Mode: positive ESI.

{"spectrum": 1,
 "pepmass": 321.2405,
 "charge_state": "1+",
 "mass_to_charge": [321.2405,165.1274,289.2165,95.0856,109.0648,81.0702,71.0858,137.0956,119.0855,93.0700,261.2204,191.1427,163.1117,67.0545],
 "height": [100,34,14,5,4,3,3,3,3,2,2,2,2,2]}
C18H34NaO3+; most likely C18H34O3 as [M+Na]+. No structure assigned. This ion alone may not settle the call. (p = 0.71). tR 429 s.

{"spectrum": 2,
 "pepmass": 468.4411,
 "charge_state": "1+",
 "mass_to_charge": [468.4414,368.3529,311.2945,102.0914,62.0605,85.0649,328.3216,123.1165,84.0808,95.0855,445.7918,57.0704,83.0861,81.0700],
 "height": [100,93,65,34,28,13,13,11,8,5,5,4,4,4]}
[M+H]+ of C29H57NO3; probably CCCCCCCCCCCCCCCCCC(=O)OCCN1C(C)(C)CC(O)CC1(C)C or a near isomer. Likely class: Fatty Acyls. (p = 0.72). tR 486 s.
Structure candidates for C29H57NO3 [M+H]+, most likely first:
- CCCCCCCCCCCCCCCCCC(=O)OCCN1C(C)(C)CC(O)CC1(C)C 0.72
- none of these 0.28

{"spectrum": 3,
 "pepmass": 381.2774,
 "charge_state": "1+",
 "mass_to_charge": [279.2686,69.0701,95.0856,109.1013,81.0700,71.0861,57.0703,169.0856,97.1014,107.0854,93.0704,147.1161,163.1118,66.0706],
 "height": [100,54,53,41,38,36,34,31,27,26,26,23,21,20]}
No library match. No formula scored well. By mass alone: 109.1013 C8H13+, 95.0856 C7H11+, 81.0700 C6H9+, 69.0701 C5H9+, 57.0703 C4H9+. tR 437 s.

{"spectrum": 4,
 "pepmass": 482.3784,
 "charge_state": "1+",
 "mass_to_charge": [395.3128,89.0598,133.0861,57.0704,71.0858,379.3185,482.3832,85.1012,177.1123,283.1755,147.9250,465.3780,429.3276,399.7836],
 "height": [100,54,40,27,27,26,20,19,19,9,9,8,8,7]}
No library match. No formula scored well. By mass alone: 133.0861 C6H13O3+, 89.0598 C4H9O2+, 85.1012 C6H13+, 71.0858 C5H11+, 57.0704 C4H9+. Possible markers: 133.0861 (polyethylene glycol unit), 89.0598 (polyethylene glycol unit). tR 423 s.

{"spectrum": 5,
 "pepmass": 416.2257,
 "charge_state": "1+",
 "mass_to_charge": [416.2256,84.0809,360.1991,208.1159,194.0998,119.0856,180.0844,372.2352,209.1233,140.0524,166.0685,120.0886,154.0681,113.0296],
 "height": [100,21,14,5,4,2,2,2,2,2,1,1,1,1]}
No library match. Ranked ion formulas (unconfirmed): C24H34NO3S+ (score 0.89, explains 88%). If right, neutral C24H33NO3S, [M+H]+. By mass alone: 119.0856 C9H11+, 84.0809 C5H10N+. Possible markers: 84.0809 (lysine or pipecolate immonium). tR 419 s.

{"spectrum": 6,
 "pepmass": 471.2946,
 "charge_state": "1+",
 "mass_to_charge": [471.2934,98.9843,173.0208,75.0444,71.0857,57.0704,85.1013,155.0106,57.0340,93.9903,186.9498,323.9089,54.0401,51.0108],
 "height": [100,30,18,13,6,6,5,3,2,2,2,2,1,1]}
C24H40N4NaO4+; most likely C24H40N4O4 as [M+Na]+. No structure assigned. This ion alone may not settle the call. (p = 0.78). tR 382 s.

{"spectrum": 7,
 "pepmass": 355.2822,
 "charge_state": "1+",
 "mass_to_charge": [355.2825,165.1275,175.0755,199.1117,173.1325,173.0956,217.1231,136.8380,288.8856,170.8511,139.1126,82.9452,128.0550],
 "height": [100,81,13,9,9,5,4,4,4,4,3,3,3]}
Tentatively 2-[2-(2-tridecoxyethoxy)ethoxy]ethanol, CCCCCCCCCCCCCOCCOCCOCCO or a related isomer (C19H40O4, [M+Na]+). Likely class: Organooxygen compounds. This ion alone may not settle the call. (p = 0.59). tR 456 s.

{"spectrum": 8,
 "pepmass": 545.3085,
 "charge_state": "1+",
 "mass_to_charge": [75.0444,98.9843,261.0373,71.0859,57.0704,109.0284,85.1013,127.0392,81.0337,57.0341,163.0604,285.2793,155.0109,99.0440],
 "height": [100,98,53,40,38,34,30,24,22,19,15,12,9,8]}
Tentatively the lipid LPI O-15:0 (C24H49O11P, [M+H]+). (p = 0.80). tR 344 s.

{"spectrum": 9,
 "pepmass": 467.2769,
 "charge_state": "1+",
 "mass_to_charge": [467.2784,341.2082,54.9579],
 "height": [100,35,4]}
C27H40NaO5+; most likely C27H40O5 as [M+Na]+. No structure assigned. This ion alone may not settle the call. (p = 0.88). tR 437 s.

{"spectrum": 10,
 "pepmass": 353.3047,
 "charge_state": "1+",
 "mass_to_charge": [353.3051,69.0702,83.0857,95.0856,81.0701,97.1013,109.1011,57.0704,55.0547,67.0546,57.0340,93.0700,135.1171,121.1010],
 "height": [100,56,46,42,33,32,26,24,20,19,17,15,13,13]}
Probably MG 19:1, C22H42O4, as [M+H-H2O]+. (p = 0.86). tR 408 s.

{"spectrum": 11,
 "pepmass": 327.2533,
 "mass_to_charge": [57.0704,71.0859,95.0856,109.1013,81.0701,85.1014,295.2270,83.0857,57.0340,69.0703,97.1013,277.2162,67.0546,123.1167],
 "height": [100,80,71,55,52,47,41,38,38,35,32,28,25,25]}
Tentative composition C19H35O4+. tR 388 s.

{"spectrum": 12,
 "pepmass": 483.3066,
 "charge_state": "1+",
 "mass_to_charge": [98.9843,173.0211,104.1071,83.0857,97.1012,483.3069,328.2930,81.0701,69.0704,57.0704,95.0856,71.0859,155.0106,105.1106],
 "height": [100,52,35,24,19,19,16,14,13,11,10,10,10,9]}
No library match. No formula scored well. By mass alone: 104.1071 C5H14NO+, 97.1012 C7H13+, 83.0857 C6H11+, 81.0701 C6H9+, 69.0704 C5H9+. Possible markers: 104.1071 (choline). tR 385 s.

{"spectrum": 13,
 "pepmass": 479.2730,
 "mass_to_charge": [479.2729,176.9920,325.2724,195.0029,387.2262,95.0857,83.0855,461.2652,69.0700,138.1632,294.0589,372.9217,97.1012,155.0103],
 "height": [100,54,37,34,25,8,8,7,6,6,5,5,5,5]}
Tentative composition C21H45NaO8P+. This ion alone may not settle the call. (p = 0.53). tR 364 s.

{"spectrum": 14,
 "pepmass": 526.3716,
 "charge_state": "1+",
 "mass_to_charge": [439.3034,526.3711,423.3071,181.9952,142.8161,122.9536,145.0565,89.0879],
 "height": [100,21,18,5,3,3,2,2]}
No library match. Ranked ion formulas (unconfirmed): C33H52NO2S+ (score 0.68, explains 62%); C27H53NNaO7+ (score 0.17, explains 62%). tR 382 s.

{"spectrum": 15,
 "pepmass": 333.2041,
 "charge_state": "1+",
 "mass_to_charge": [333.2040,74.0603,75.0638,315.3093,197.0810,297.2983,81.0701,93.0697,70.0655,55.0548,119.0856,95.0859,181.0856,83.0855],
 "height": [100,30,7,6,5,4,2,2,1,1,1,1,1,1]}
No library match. No formula scored well. By mass alone: 93.0697 C7H9+, 81.0701 C6H9+, 74.0603 C3H8NO+, 70.0655 C4H8N+. tR 352 s.

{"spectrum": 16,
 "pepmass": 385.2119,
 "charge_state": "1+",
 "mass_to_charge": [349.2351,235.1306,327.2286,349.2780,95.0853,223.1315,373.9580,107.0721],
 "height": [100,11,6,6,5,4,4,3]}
C19H35ClNaO4+; most likely C19H35ClO4 as [M+Na]+. No structure assigned. Likely class: Fatty Acyls. (p = 0.84). tR 406 s.

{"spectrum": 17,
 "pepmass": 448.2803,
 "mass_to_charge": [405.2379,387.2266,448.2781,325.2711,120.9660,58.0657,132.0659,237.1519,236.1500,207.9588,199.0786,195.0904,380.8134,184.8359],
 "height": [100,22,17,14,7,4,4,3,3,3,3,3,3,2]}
Probably LPE O-15:0, C20H44NO6P, as [M+Na]+. (p = 0.85). tR 358 s.

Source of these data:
Source given for the study: environmental samples
Instrument: Q Exactive
Method: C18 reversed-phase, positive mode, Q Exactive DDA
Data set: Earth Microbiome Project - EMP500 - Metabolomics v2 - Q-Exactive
